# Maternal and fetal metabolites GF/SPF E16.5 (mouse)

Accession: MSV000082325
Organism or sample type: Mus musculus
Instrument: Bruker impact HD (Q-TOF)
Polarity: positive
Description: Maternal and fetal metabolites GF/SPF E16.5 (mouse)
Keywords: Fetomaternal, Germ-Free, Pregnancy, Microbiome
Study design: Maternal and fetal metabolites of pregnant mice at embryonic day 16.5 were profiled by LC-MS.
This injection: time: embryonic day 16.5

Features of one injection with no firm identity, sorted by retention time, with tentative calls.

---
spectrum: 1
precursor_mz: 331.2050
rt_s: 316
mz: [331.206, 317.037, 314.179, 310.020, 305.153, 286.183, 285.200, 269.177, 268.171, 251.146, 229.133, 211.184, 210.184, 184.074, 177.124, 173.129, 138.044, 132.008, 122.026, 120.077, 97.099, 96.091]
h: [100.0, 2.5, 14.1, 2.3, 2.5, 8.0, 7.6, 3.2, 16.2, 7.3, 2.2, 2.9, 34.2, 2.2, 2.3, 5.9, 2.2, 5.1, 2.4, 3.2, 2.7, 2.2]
annotation: ["precursor", null, null, null, null, "C15H28NO2S+ loss of CH3NO", "C15H29N2OS+ loss of CH2O2", null, "C15H26NOS+ loss of CH5NO2", "C15H23OS+ loss of CH8N2O2", null, null, "C13H24NO+", null, "C7H17N2O3+", null, null, null, "C3H8NO2S+", null, null, null]
ID: The ion is C16H31N2O3S+. Class: Carboxylic acids and derivatives. A better scan would help confirm this. Estimated probability 0.94.

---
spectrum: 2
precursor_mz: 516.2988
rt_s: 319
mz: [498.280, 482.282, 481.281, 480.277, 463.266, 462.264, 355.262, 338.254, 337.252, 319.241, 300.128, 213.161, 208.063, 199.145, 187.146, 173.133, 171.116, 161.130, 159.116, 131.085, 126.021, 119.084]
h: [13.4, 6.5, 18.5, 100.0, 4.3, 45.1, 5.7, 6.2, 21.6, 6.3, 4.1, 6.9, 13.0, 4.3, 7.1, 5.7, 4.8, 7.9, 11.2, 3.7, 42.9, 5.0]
annotation: [null, null, null, "C26H42NO5S+ loss of 2 H2O", null, "C26H40NO4S+ loss of 3 H2O", null, null, null, null, null, "C16H21+", "C7H14NO4S+", null, "C14H19+", "C10H21S+", "C13H15+", "C12H17+", "C12H15+", null, "C2H8NO3S+", "C9H11+"]
ID: Tentatively taurohyocholic acid, CC(CCC(=O)NCCS(=O)(=O)O)C1CCC2C3C(O)C(O)C4CC(O)CCC4(C)C3CCC12C (C26H45NO7S, [M+H]+). Estimated probability 0.55.
Possible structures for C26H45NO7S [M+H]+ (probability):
taurohyocholic acid, CC(CCC(=O)NCCS(=O)(=O)O)C1CCC2C3C(O)C(O)C4CC(O)CCC4(C)C3CCC12C (55%)
CC(CCC(=O)NCCS(=O)(=O)O)C1CCC2C3CC(O)C4CC(O)CCC4(C)C3CC(O)C12C (7%)
CC(CCC(=O)NCCS(=O)(=O)O)C1CCC2C3(O)CCC4CC(O)CCC4(C)C3CC(O)C12C (5%)
none of these (33%)

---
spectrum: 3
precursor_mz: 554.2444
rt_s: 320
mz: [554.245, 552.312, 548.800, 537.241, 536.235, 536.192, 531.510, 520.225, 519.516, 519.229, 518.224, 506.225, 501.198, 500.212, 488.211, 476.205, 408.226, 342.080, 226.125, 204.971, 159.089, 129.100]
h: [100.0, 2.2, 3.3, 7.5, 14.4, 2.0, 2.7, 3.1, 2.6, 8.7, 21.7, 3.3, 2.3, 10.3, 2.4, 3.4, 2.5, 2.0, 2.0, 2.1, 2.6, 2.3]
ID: Neutral losses: H2O to 536.235, 2 H2O to 518.224, 3 H2O to 500.212. Ranked ion formulas (unconfirmed): C27H37N3NaO8+ (score 0.11, explains 77%). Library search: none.

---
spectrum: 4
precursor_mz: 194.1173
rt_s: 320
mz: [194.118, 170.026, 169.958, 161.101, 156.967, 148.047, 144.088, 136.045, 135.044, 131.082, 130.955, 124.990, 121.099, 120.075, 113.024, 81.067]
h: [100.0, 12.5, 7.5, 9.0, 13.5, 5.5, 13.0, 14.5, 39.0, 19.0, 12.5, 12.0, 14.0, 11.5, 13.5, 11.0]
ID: Best ion formula, uncertain: C11H16NO2+.

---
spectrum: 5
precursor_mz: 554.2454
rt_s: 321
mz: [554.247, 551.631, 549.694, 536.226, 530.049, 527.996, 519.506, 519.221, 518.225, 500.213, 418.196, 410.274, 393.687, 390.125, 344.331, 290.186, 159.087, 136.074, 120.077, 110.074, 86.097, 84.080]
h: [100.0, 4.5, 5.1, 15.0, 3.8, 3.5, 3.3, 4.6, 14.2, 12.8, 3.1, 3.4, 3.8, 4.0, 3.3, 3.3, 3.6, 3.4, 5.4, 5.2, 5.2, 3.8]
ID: Neutral losses: 2 H2O to 518.225, 3 H2O to 500.213. By mass alone: 86.097 C5H12N+, 84.080 C5H10N+. No confident formula. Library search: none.

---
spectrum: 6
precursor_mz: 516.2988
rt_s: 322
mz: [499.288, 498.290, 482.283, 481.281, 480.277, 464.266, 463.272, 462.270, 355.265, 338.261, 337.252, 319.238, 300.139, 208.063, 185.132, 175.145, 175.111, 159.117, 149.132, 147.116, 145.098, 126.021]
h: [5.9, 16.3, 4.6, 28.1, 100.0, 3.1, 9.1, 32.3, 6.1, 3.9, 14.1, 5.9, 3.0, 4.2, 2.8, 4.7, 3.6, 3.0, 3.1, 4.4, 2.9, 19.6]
annotation: [null, null, null, null, "C26H42NO5S+ loss of 2 H2O", null, null, null, "C21H39O2S+", null, null, "C24H31+", null, "C7H14NO4S+", null, null, null, null, null, "C11H15+", null, "C2H8NO3S+"]
ID: Tentatively taurohyocholic acid, CC(CCC(=O)NCCS(=O)(=O)O)C1CCC2C3C(O)C(O)C4CC(O)CCC4(C)C3CCC12C (C26H45NO7S, [M+H]+). Class: Steroids and steroid derivatives. Estimated probability 0.55.
Possible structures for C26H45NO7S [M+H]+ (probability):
taurohyocholic acid, CC(CCC(=O)NCCS(=O)(=O)O)C1CCC2C3C(O)C(O)C4CC(O)CCC4(C)C3CCC12C (55%)
CC(CCC(=O)NCCS(=O)(=O)O)C1CCC2C3CC(O)C4CC(O)CCC4(C)C3CC(O)C12C (7%)
CC(CCC(=O)NCCS(=O)(=O)O)C1CCC2C3(O)CCC4CC(O)CCC4(C)C3CC(O)C12C (5%)
none of these (33%)

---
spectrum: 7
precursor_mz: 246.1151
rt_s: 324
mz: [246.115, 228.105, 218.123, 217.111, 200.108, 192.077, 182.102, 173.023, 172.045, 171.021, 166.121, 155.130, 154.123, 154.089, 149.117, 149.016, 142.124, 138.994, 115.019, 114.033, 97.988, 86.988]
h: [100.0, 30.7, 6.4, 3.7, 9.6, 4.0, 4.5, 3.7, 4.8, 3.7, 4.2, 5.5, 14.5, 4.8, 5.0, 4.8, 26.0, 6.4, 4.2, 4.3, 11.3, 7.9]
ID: Neutral losses: CH2O2 to 200.108. No confident formula. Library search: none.

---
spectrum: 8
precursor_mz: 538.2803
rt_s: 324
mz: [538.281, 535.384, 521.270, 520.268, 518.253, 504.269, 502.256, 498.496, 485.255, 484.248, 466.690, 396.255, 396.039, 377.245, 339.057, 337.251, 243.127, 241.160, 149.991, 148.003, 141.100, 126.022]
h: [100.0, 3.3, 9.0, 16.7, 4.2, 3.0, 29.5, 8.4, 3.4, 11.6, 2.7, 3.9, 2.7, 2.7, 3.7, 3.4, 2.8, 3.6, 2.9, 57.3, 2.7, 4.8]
annotation: ["precursor", null, null, "C26H43NNaO6S+ loss of H2O", null, null, null, null, null, null, null, null, null, null, null, null, null, null, null, null, null, "C2H8NO3S+"]
ID: Likely formula C26H45NO7S ([M+Na]+, ion C26H45NNaO7S+). Class: Steroids and steroid derivatives. Estimated probability 0.95.
Possible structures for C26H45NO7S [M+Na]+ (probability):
taurohyocholic acid, CC(CCC(=O)NCCS(=O)(=O)O)C1CCC2C3C(O)C(O)C4CC(O)CCC4(C)C3CCC12C (7%)
CC(CCC(=O)NCCS(=O)(=O)O)C1CCC2C3(O)CCC4CC(O)CCC4(C)C3CC(O)C12C (5%)
CC(CCC(=O)NCCS(=O)(=O)O)C1CCC2C3CC(O)C4CC(O)CCC4(C)C3CC(O)C12C (3%)
none of these (85%)
